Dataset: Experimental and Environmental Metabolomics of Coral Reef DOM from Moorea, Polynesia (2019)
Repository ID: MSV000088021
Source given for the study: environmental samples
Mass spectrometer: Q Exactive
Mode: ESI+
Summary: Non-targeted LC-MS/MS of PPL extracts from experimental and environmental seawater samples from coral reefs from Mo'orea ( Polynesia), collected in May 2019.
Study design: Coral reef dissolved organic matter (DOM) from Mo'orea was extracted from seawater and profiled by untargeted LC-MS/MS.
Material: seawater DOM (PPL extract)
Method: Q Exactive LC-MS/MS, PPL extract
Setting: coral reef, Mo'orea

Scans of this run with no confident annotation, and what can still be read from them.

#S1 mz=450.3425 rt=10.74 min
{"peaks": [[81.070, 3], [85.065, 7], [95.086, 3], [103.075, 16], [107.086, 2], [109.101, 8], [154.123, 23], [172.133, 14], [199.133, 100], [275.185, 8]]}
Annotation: Ion formula probably C23H48NO7+. (p = 0.81).
Peak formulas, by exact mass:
  275.185: C14H27O5+
  199.133: C11H19O3+
  172.133: C9H18NO2+
  154.123: C9H16NO+
  109.101: C8H13+
  103.075: C5H11O2+
  85.065: C5H9O+

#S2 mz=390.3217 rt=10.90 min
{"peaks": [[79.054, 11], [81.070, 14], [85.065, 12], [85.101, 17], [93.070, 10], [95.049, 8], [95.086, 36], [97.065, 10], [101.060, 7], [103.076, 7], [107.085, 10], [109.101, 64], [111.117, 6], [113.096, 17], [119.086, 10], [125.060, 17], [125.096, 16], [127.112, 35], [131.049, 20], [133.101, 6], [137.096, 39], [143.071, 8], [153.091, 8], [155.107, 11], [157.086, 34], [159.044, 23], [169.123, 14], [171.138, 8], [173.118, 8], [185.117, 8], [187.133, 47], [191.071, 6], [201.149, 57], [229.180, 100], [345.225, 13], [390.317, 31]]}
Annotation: Ion formula probably C21H44NO5+.
Peak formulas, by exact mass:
  229.180: C13H25O3+
  201.149: C11H21O3+
  187.133: C10H19O3+
  185.117: C10H17O3+
  173.118: C9H17O3+
  171.138: C10H19O2+
  169.123: C10H17O2+
  157.086: C8H13O3+
  155.107: C9H15O2+
  153.091: C9H13O2+
  143.071: C7H11O3+
  137.096: C9H13O+
  133.101: C10H13+
  131.049: C9H7O+
  127.112: C8H15O+
  125.096: C8H13O+
  125.060: C7H9O2+
  119.086: C9H11+
  113.096: C7H13O+
  111.117: C8H15+
  109.101: C8H13+
  107.085: C8H11+
  103.076: C5H11O2+
  101.060: C5H9O2+
  97.065: C6H9O+
  95.086: C7H11+
  95.049: C6H7O+
  93.070: C7H9+
  85.101: C6H13+
  85.065: C5H9O+
  81.070: C6H9+
  79.054: C6H7+

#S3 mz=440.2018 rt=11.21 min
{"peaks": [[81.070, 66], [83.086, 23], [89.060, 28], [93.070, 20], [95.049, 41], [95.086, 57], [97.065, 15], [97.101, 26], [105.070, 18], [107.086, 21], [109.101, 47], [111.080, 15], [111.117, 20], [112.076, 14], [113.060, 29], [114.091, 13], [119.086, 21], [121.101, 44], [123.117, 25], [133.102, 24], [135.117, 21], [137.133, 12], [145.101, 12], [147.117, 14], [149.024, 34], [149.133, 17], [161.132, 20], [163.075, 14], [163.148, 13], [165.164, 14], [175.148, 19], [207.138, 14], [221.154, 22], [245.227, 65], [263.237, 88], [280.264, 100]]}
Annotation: Fragments with one fitting formula: 165.164 C12H21+, 163.148 C12H19+, 161.132 C12H17+, 149.133 C11H17+, 147.117 C11H15+, 145.101 C11H13+, 137.133 C10H17+, 135.117 C10H15+, 133.102 C10H13+, 123.117 C9H15+, 121.101 C9H13+, 119.086 C9H11+, 114.091 C6H12NO+, 113.060 C6H9O2+, 112.076 C6H10NO+, 111.117 C8H15+, 111.080 C7H11O+, 109.101 C8H13+, 107.086 C8H11+, 105.070 C8H9+, 97.101 C7H13+, 97.065 C6H9O+, 95.086 C7H11+, 95.049 C6H7O+, 93.070 C7H9+, 89.060 C4H9O2+, 83.086 C6H11+, 81.070 C6H9+. Possible markers: 89.060 (polyethylene glycol unit). Formula candidates: C22H35NO4PS+ (score 0.09, explains 100%).

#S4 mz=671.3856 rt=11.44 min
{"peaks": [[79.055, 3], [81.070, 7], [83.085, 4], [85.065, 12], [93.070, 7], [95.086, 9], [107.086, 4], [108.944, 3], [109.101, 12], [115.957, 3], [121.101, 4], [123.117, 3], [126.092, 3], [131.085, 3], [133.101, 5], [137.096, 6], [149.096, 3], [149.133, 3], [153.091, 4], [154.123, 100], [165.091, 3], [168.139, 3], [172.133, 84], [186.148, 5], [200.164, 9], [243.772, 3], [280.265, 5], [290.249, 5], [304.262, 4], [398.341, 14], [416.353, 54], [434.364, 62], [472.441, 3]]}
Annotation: Formula candidates: C32H55N4O11+ (score 0.56, explains 94%). If right, neutral C32H54N4O11, [M+H]+. Under C32H55N4O11+: main product ions: 434.364 C27H48NO3+, 416.353 C27H46NO2+, 398.341 C27H44NO+, 200.164 C11H22NO2+, 186.148 C10H20NO2+, 172.133 C9H18NO2+, 154.123 C9H16NO+, 153.091 C9H13O2+, 137.096 C9H13O+, 133.101 C10H13+, 121.101 C9H13+, 109.101 C8H13+, 95.086 C7H11+, 93.070 C7H9+, 85.065 C5H9O+, 83.085 C6H11+, 81.070 C6H9+.

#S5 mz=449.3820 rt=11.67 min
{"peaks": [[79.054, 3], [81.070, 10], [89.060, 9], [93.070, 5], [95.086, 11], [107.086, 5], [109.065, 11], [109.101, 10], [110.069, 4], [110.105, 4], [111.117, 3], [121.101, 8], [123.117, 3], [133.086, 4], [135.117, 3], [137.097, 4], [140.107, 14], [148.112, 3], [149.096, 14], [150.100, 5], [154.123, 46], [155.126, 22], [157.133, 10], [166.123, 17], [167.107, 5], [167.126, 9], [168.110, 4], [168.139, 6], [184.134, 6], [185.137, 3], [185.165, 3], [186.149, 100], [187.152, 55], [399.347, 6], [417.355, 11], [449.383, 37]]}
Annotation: Ion formula probably C28H50NO3+. What was isolated is the M+1 isotope of that ion. (p = 0.79)

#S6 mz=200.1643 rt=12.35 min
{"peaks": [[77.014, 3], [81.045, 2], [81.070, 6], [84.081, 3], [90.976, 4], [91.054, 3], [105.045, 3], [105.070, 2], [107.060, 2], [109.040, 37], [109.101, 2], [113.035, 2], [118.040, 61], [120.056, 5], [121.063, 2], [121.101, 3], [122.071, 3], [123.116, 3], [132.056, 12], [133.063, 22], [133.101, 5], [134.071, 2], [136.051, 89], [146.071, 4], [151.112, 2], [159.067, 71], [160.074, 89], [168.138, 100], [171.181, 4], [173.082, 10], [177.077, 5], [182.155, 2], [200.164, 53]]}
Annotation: Ion formula probably C11H22NO2+. Possibly formed in the source. Much of the strong signal is not assigned to this ion.
